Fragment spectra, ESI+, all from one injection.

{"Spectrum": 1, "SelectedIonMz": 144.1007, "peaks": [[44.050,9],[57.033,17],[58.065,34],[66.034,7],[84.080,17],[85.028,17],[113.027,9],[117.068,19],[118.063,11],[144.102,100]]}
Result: Mass differences fit C3H9N to 85.028, C2H4O2 to 84.080. Low-mass fragments fit 85.028 C4H5O2+, 84.080 C5H10N+, 58.065 C3H8N+, 57.033 C3H5O+, 44.050 C2H6N+. Formula: undetermined. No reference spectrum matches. RT = 18.7 min

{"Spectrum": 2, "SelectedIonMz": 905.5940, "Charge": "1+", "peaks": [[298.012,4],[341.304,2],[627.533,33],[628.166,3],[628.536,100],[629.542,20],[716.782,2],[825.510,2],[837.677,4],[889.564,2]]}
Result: Tentative composition C47H87NO13P+. What was isolated is the M+1 isotope of that ion. RT = 18.5 min

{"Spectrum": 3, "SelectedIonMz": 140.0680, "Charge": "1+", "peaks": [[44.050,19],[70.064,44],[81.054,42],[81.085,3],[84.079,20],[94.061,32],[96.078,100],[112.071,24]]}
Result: Tentative composition C5H11NNaO2+. RT = 18.7 min.
Peaks:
  44.050 = C2H6N+ loss of C3H5NaO2
  96.078 = C4H11NNa+ loss of CO2

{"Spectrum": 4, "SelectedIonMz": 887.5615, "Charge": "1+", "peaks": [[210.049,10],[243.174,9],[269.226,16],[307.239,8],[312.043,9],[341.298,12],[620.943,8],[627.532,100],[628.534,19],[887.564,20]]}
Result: Ion C47H84O13P+, likely [M+H]+ of C47H83O13P; structure open. RT = 18.6 min.
Peaks:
  243.174 = C17H23O+
  269.226 = C20H29+
  307.239 = C16H36O3P+
  627.532 = C41H71O4+
  887.564 = precursor

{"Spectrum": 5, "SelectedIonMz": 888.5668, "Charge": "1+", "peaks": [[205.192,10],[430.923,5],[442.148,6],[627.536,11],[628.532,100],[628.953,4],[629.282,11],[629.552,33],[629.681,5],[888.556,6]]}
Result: A weak lead: PI 38:4, C47H83O13P, [M+H]+. What was isolated is the M+1 isotope of that ion. RT = 18.6 min

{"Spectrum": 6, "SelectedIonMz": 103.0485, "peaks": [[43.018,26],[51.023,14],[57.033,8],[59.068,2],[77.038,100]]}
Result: Low-mass fragments fit 57.033 C3H5O+. Formula: undetermined. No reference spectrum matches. RT = 18.5 min

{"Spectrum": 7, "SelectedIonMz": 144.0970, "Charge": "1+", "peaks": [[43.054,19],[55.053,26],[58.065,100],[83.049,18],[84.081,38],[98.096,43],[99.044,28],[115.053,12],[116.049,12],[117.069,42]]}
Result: Formula: undetermined. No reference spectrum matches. RT = 18.6 min

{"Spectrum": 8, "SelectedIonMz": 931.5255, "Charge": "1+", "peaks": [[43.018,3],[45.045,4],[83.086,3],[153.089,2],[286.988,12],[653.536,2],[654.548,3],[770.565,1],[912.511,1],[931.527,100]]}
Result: Low-mass fragments fit 83.086 C6H11+, 43.018 C2H3O+. Formula: undetermined. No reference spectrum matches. RT = 18.5 min

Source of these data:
Species: Homo sapiens
Instrument: 6545 Q-TOF LC/MS
Study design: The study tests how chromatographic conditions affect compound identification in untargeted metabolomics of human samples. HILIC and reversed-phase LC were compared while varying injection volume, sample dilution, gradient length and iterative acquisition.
Dose: 10 uL injection
Title: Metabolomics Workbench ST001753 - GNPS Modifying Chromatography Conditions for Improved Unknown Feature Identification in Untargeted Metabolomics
